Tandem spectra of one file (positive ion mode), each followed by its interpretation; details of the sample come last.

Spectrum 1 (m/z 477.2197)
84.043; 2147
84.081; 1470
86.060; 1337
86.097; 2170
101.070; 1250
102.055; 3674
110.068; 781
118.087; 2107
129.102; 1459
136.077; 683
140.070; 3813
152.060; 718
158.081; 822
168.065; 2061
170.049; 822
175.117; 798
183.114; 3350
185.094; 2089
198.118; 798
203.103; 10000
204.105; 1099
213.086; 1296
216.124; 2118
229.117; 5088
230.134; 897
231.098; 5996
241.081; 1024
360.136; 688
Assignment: Likely magnesium adduct ion: MgC15H39N3O10S+. (p = 0.54). Elutes at 1.5 min.

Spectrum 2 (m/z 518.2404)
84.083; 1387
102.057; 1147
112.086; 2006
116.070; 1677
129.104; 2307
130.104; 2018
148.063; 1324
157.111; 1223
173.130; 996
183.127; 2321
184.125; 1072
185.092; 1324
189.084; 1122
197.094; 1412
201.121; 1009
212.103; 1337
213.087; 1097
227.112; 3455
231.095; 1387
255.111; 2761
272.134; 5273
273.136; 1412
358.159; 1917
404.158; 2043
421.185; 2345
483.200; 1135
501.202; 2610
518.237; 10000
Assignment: Small ions: 116.070 C5H10NO2+, 112.086 C5H10N3+. Elutes at 1.5 min.

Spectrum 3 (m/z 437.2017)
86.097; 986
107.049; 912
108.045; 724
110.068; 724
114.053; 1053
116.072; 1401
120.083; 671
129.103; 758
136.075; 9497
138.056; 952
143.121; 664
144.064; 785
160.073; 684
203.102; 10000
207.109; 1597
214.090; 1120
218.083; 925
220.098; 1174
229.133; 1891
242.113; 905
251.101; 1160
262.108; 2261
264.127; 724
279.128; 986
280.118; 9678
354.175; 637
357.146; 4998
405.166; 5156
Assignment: C20H29N4O7+; most likely C20H28N4O7 as [M+H]+. No structure assigned. (p = 0.77). Elutes at 1.5 min.
Annotated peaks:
  86.097 = C5H12N+
  107.049 = C7H7O+
  129.103 = C6H13N2O+
  136.075 = C8H10NO+
  203.102 = C8H15N2O4+
  207.109 = C6H15N4O4+
  220.098 = C12H14NO3+
  229.133 = C14H17N2O+
  242.113 = C10H16N3O4+
  251.101 = C12H15N2O4+
  262.108 = C14H16NO4+
  280.118 = C14H18NO5+
  357.146 = C19H21N2O5+

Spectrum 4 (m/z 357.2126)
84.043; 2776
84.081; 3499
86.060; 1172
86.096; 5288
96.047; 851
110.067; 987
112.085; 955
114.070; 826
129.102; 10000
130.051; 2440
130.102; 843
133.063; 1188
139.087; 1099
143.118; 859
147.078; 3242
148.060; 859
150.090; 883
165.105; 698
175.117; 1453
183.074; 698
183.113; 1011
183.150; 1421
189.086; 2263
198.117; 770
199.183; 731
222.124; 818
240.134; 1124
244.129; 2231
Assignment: [M+H]+ of C16H28N4O5; a weak lead is Ile-Pro-Gln, CCC(C)C(N)C(=O)N1CCCC1C(=O)NC(CCC(N)=O)C(=O)O or something close to it. This scan alone may not settle the call. (p = 0.52). Elutes at 1.5 min.
Possible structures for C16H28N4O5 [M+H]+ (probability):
  Ile-Pro-Gln, CCC(C)C(N)C(=O)N1CCCC1C(=O)NC(CCC(N)=O)C(=O)O 31%
  Leu-Pro-Gln, CC(C)CC(N)C(=O)N1CCCC1C(=O)NC(CCC(N)=O)C(=O)O 16%
  other 53%
Annotated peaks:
  84.081 = C5H10N+
  86.060 = C4H8NO+
  86.096 = C5H12N+
  129.102 = C6H13N2O+
  133.063 = C7H7N3+•
  139.087 = C7H11N2O+
  143.118 = C7H15N2O+
  148.060 = C5H10NO4+
  183.113 = C9H15N2O2+
  183.150 = C10H19N2O+
  189.086 = C7H13N2O4+
  222.124 = C11H16N3O2+
  240.134 = C11H18N3O3+
  244.129 = C10H18N3O4+

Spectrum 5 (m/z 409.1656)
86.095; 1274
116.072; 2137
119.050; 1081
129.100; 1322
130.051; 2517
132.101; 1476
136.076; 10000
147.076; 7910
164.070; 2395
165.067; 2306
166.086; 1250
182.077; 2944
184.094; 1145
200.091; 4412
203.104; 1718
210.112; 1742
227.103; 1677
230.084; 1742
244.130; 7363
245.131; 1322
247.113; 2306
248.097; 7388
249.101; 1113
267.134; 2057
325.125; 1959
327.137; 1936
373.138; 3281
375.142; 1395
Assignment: Mass differences fit C6H10O5 to 247.113. Small ions: 147.076 C5H11N2O3+. Elutes at 1.5 min.

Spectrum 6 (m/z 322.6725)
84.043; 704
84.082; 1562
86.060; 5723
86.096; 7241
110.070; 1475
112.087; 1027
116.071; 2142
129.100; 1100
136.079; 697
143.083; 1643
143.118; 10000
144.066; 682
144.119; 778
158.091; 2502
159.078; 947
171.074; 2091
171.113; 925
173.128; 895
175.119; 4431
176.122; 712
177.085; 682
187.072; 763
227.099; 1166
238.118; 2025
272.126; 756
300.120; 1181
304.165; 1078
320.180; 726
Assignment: Small ions: 116.071 C5H10NO2+, 86.096 C5H12N+, 86.060 C4H8NO+, 84.082 C5H10N+. Elutes at 1.6 min.

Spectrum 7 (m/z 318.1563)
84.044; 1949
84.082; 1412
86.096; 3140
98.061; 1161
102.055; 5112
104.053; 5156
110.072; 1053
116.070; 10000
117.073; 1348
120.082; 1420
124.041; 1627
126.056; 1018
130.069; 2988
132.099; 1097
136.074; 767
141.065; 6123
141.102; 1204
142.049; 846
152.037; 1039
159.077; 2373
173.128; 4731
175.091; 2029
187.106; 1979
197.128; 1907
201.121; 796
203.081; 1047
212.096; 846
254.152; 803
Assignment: Small ions: 141.065 C6H9N2O2+, 126.056 C6H8NO2+, 116.070 C5H10NO2+, 102.055 C4H8NO2+, 98.061 C5H8NO+, 86.096 C5H12N+, 84.082 C5H10N+, 84.044 C4H6NO+. Elutes at 1.6 min.

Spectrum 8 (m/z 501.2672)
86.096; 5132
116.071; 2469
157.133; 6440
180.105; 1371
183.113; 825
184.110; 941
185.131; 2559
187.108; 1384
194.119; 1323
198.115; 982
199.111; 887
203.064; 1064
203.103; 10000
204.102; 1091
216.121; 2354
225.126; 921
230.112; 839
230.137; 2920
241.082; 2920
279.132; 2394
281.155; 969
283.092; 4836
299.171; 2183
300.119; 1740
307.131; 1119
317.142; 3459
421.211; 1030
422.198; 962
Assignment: C21H37N6O8+; most likely C21H36N6O8 as [M+H]+. No structure assigned. Class: Polypeptides. (p = 0.89). Elutes at 1.6 min.
Annotated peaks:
  86.096 = C5H12N+
  116.071 = C5H10NO2+
  157.133 = C8H17N2O+
  183.113 = C9H15N2O2+
  187.108 = C8H15N2O3+
  199.111 = C14H15O+
  203.064 = C5H9N5O4+•
  204.102 = C12H14NO2+
  283.092 = C12H15N2O6+
  300.119 = C12H18N3O6+
  317.142 = C7H21N6O8+

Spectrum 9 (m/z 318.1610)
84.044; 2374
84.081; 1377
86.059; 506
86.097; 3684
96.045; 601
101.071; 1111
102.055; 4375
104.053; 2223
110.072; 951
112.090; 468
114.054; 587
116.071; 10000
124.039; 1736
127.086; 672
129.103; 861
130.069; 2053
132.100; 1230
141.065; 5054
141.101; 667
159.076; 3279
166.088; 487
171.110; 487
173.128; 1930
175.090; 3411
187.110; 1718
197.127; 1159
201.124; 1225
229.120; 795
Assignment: Small ions: 159.076 C6H11N2O3+, 141.065 C6H9N2O2+, 129.103 C6H13N2O+, 116.071 C5H10NO2+, 114.054 C5H8NO2+, 102.055 C4H8NO2+, 101.071 C4H9N2O+, 96.045 C5H6NO+, 86.097 C5H12N+, 86.059 C4H8NO+, 84.081 C5H10N+, 84.044 C4H6NO+. Elutes at 1.6 min.

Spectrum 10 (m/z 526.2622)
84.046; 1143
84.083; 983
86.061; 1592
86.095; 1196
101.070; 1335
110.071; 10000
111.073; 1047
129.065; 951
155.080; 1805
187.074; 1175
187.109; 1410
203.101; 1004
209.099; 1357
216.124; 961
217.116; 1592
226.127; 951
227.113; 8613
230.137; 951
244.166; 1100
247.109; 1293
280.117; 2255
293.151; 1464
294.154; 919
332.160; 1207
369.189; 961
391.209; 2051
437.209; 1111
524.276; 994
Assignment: Best ion formula, uncertain: C22H36N7O8+. This scan alone may not settle the call. (p = 0.70). Elutes at 1.6 min.
Annotated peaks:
  101.070 = C4H9N2O+
  110.071 = C5H8N3+
  155.080 = C5H9N5O+•
  187.109 = C8H15N2O3+
  230.137 = C7H16N7O2+
  244.166 = C11H22N3O3+
  247.109 = C13H15N2O3+
  293.151 = C15H21N2O4+
  332.160 = C17H22N3O4+

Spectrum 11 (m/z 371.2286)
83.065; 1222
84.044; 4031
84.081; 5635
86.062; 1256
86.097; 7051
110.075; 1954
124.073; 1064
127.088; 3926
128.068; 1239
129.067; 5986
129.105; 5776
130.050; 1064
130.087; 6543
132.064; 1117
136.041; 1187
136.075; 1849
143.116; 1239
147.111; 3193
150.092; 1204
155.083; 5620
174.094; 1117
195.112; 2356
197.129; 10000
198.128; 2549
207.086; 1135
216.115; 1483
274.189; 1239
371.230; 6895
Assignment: Best ion formula, uncertain: C17H31N4O5+. (p = 0.53). Elutes at 1.6 min.
Annotated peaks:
  84.044 = C4H6NO+
  84.081 = C5H10N+
  86.097 = C5H12N+
  130.050 = C5H8NO3+
  130.087 = C6H12NO2+
  136.075 = C8H10NO+
  150.092 = C9H12NO+
  195.112 = C10H15N2O2+
  197.129 = C10H17N2O2+
  198.128 = C14H16N+
  216.115 = C14H16O2+•
  371.230 = C17H31N4O5+ precursor

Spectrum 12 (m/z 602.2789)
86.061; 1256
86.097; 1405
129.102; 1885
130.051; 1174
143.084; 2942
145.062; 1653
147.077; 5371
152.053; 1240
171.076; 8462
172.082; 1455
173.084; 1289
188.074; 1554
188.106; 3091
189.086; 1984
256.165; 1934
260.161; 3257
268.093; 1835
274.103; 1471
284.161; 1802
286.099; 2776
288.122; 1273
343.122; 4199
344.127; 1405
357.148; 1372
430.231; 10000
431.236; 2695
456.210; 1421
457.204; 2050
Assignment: C24H40N7O11+; most likely C24H39N7O11 as [M+H]+. No structure assigned. Class: Carboxylic acids and derivatives. This scan alone may not settle the call. (p = 0.89). Elutes at 1.6 min.
Annotated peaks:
  86.097 = C5H12N+
  129.102 = C6H13N2O+
  147.077 = C5H11N2O3+
  171.076 = C7H11N2O3+
  172.082 = C5H10N5O2+
  173.084 = C11H11NO+•
  188.106 = C12H14NO+
  256.165 = C12H22N3O3+
  274.103 = C10H16N3O6+
  288.122 = C16H18NO4+
  456.210 = C19H30N5O8+
  457.204 = C18H29N6O8+

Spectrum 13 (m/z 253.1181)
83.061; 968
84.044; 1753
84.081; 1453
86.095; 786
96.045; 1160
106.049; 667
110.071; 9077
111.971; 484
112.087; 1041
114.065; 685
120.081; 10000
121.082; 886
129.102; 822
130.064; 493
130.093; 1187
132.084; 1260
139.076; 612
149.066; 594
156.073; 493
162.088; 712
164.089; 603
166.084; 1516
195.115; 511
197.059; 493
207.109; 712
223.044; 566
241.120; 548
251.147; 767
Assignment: [M+H]+ of C12H16N2O4; a weak lead is Ser-phe, NC(CO)C(=O)NC(Cc1ccccc1)C(=O)O or something close to it. Class: Carboxylic acids and derivatives. (p = 0.69). Elutes at 1.7 min.
Possible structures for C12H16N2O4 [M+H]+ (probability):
  Ser-phe, NC(CO)C(=O)NC(Cc1ccccc1)C(=O)O 27%
  H-Phe-Ser-OH, NC(Cc1ccccc1)C(=O)NC(CO)C(=O)O 5%
  other 68%
Annotated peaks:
  83.061 = C4H7N2+
  84.044 = C4H6NO+
  84.081 = C5H10N+
  96.045 = C5H6NO+
  106.049 = C3H8NO3+
  120.081 = C8H10N+
  129.102 = C6H13N2O+
  139.076 = C8H11O2+

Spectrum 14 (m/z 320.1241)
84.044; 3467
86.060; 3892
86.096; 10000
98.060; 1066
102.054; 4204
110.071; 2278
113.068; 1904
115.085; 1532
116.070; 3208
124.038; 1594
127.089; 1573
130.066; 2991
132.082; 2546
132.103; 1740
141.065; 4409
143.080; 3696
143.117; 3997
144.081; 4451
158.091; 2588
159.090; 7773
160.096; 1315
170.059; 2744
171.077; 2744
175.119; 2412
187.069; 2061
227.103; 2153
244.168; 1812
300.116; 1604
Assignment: [M+H]+ of C15H17N3O5; a weak lead is Tryptophyl-Aspartate, NC(Cc1c[nH]c2ccccc12)C(=O)NC(CC(=O)O)C(=O)O or something close to it. Elutes at 1.7 min.

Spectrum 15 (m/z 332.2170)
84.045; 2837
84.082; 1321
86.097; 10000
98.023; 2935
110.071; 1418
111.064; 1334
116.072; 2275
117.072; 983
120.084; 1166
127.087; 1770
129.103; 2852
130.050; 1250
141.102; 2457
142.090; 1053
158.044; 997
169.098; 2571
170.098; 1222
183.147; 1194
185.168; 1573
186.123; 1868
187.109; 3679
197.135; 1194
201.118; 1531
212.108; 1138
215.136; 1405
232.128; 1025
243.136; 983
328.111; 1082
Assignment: Best ion formula, uncertain: C15H30N3O5+. (p = 0.66). Elutes at 1.7 min.
Possible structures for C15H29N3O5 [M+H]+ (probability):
  Marimastat, CNC(=O)C(NC(=O)C(CC(C)C)C(O)C(=O)NO)C(C)(C)C 10%
  Ile-Ser-Ile, CCC(C)C(N)C(=O)NC(CO)C(=O)NC(C(=O)O)C(C)CC 6%
  Leu-Thr-Val, CC(C)CC(N)C(=O)NC(C(=O)NC(C(=O)O)C(C)C)C(C)O 5%
  other 79%
Annotated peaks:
  84.045 = C4H6NO+
  86.097 = C5H12N+
  110.071 = C5H8N3+
  127.087 = C6H11N2O+
  129.103 = C6H13N2O+
  130.050 = C5H8NO3+
  141.102 = C7H13N2O+
  158.044 = C6H8NO4+
  169.098 = C8H13N2O2+
  186.123 = C8H16N3O2+
  232.128 = C9H18N3O4+

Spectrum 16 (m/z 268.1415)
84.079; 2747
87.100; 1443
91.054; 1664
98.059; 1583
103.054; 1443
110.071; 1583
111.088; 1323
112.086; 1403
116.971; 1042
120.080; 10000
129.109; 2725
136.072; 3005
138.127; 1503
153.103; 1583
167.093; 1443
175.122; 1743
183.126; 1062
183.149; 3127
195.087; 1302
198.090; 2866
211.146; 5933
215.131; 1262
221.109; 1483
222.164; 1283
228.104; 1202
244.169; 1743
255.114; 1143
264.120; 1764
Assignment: Small ions: 138.127 C9H16N+, 120.080 C8H10N+, 110.071 C5H8N3+, 103.054 C8H7+, 91.054 C7H7+. Elutes at 1.7 min.

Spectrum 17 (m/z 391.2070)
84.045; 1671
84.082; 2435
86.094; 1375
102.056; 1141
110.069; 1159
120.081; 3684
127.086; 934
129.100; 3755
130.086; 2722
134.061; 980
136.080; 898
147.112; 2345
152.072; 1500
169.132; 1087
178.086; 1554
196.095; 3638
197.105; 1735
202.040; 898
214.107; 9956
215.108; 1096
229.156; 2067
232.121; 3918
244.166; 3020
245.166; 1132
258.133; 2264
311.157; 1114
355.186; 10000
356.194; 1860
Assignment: C17H31N2O8+; most likely C17H30N2O8 as [M+H]+. No structure assigned. This scan alone may not settle the call. (p = 0.76). Elutes at 1.7 min.
Annotated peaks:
  84.045 = C4H6NO+
  84.082 = C5H10N+
  102.056 = C4H8NO2+
  120.081 = C8H10N+
  127.086 = C6H11N2O+
  130.086 = C6H12NO2+
  147.112 = C6H15N2O2+
  178.086 = C10H12NO2+
  197.105 = C10H15NO3+•
  214.107 = C10H16NO4+
  245.166 = C15H21N2O+
  258.133 = C12H20NO5+
  355.186 = C17H27N2O6+
  356.194 = C17H28N2O6+•

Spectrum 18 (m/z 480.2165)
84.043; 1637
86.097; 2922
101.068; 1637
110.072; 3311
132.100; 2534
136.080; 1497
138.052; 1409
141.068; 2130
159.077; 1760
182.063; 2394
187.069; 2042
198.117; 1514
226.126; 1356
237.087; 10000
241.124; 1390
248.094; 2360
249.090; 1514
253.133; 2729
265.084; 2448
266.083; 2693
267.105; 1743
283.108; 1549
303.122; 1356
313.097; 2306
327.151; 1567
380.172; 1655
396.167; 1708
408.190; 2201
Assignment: Small ions: 86.097 C5H12N+. Elutes at 1.7 min.

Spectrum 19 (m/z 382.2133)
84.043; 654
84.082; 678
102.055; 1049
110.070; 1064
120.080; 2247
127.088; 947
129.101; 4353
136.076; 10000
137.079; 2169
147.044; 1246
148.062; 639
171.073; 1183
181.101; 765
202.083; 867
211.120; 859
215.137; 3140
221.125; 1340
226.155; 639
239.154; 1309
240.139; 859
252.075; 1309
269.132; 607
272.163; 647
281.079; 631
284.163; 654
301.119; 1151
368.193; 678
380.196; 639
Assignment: Small ions: 136.076 C8H10NO+, 120.080 C8H10N+, 102.055 C4H8NO2+. Elutes at 1.7 min.

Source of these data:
Source given for the study: multiple bacteria species
Acquired on: maXis
Preparation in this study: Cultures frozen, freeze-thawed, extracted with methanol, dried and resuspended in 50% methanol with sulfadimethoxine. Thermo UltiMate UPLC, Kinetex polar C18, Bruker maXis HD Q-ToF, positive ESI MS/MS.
Strain: Bacteroides sp. 9_1_42FAA
Method: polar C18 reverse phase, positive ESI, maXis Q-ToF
Extract: methanol
Medium: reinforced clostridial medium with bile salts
Time: 72 h anaerobic incubation
Material: bacterial culture
Dataset: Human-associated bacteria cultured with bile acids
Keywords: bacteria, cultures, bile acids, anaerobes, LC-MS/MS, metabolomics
